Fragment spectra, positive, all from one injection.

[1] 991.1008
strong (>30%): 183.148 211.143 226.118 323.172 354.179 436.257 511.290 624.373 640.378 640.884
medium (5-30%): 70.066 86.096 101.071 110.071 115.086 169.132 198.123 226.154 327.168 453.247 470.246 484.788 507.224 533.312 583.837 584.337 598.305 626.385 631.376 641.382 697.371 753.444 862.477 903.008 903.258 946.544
Small ions: 115.086 C5H11N2O+, 101.071 C4H9N2O+, 86.096 C5H12N+, 70.066 C4H8N+. No formula scored well. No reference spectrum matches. Retention 5.1 min.

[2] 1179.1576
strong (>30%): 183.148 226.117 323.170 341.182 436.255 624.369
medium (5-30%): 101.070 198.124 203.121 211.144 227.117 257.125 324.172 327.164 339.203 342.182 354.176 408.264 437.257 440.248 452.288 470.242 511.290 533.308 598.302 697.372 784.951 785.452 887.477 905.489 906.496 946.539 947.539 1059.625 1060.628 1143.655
Small ions: 101.070 C4H9N2O+. No formula scored well. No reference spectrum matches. Retention 5.1 min.

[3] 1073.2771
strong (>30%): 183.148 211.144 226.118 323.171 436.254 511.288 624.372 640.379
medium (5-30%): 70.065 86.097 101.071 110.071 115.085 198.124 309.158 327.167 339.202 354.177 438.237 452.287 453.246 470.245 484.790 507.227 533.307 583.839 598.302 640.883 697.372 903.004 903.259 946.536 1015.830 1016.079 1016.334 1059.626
Small ions: 101.071 C4H9N2O+, 86.097 C5H12N+, 70.065 C4H8N+. No formula scored well. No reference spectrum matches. Retention 5.1 min.

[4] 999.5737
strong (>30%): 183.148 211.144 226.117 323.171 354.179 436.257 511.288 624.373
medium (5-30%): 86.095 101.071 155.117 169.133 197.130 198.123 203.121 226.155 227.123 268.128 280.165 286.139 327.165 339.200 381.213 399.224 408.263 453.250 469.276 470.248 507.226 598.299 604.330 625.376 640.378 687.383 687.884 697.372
Small ions: 101.071 C4H9N2O+, 86.095 C5H12N+. No formula scored well. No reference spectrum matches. Retention 5.1 min.

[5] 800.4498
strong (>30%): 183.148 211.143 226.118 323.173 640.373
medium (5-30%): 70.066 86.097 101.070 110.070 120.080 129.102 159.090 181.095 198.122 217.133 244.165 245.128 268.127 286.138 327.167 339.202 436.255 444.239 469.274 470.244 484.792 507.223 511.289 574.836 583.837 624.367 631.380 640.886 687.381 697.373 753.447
Small ions: 101.070 C4H9N2O+, 86.097 C5H12N+, 70.066 C4H8N+. No formula scored well. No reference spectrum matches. Retention 5.0 min.

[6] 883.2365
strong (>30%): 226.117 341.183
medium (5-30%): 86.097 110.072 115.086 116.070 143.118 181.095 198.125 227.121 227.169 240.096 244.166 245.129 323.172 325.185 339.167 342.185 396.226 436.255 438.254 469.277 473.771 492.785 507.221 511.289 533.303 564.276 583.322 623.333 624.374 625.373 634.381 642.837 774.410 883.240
Small ions: 116.070 C5H10NO2+, 115.086 C5H11N2O+, 86.097 C5H12N+. No formula scored well. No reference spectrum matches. Retention 4.5 min.

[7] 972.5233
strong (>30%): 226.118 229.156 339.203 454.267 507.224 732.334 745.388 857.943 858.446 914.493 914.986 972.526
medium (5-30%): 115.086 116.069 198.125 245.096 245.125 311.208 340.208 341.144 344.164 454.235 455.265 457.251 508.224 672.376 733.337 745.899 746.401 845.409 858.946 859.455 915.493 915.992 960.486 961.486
Small ions: 116.069 C5H10NO2+, 115.086 C5H11N2O+. No formula scored well. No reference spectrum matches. Retention 4.3 min.

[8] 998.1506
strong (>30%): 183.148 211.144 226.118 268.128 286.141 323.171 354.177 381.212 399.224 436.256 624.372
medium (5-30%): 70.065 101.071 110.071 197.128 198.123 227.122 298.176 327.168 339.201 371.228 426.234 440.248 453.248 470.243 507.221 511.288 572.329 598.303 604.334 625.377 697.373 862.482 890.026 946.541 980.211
Small ions: 101.071 C4H9N2O+, 70.065 C4H8N+. No formula scored well. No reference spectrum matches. Retention 5.1 min.

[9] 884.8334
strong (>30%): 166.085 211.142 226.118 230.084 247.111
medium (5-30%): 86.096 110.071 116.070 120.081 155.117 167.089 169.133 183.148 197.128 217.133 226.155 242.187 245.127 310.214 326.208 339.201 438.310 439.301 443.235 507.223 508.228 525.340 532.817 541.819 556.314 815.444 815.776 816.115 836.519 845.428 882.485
Small ions: 120.081 C8H10N+, 116.070 C5H10NO2+, 86.096 C5H12N+. No formula scored well. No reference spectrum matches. Retention 4.7 min.

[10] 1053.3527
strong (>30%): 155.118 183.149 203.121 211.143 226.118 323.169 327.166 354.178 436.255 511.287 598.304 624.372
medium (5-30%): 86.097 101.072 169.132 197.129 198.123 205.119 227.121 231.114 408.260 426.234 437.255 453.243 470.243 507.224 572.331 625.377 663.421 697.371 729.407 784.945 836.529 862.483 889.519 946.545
Small ions: 101.072 C4H9N2O+, 86.097 C5H12N+. No formula scored well. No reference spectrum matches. Retention 5.2 min.

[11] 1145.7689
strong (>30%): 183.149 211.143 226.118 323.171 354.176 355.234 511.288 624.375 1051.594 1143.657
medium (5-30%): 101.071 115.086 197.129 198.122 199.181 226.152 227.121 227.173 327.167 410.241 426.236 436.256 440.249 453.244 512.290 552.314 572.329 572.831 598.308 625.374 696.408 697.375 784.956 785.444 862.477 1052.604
Small ions: 115.086 C5H11N2O+, 101.071 C4H9N2O+. No formula scored well. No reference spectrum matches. Retention 4.8 min.

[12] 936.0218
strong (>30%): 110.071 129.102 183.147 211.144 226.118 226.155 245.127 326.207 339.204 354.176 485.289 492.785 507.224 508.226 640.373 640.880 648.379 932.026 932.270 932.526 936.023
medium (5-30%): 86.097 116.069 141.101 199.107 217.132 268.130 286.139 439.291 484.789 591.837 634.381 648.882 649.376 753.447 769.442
Small ions: 116.069 C5H10NO2+, 86.097 C5H12N+. No formula scored well. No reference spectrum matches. Retention 4.6 min.

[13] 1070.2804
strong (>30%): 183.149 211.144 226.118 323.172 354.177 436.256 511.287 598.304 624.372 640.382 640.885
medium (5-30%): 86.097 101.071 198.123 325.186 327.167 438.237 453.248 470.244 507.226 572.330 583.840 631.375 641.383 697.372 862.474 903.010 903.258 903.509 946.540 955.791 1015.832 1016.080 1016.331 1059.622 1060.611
Small ions: 101.071 C4H9N2O+, 86.097 C5H12N+. No formula scored well. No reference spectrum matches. Retention 5.1 min.

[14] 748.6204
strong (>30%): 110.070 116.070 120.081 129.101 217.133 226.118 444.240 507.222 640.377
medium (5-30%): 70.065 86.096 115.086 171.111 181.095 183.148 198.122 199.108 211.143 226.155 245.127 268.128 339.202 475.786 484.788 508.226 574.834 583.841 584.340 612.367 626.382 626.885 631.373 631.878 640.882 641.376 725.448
Small ions: 120.081 C8H10N+, 116.070 C5H10NO2+, 115.086 C5H11N2O+, 86.096 C5H12N+, 70.065 C4H8N+. No formula scored well. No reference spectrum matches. Retention 4.7 min.

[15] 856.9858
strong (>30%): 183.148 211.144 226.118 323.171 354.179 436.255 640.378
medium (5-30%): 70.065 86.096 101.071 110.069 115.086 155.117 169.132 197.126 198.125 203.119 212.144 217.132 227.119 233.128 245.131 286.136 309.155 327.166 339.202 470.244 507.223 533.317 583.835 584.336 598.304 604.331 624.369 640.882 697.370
Small ions: 115.086 C5H11N2O+, 101.071 C4H9N2O+, 86.096 C5H12N+, 70.065 C4H8N+. No formula scored well. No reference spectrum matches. Retention 5.1 min.

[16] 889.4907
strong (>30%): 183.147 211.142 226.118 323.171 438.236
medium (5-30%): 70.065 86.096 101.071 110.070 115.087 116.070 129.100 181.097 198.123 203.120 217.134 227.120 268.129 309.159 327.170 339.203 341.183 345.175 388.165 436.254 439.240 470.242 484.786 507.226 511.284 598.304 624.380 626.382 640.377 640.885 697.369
Small ions: 116.070 C5H10NO2+, 115.087 C5H11N2O+, 101.071 C4H9N2O+, 86.096 C5H12N+, 70.065 C4H8N+. No formula scored well. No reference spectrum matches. Retention 5.0 min.

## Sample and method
Source: Homo sapiens
MS platform: maXis
Study design: Human breast milk from mothers of late preterm infants was profiled by untargeted metabolomics.
Preparation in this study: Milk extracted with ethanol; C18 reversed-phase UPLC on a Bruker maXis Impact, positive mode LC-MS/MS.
Method: C18 RP-UPLC, positive mode, Bruker maXis Impact
Extract: ethanol
Clinical group: healthy
Material: breast milk
Repository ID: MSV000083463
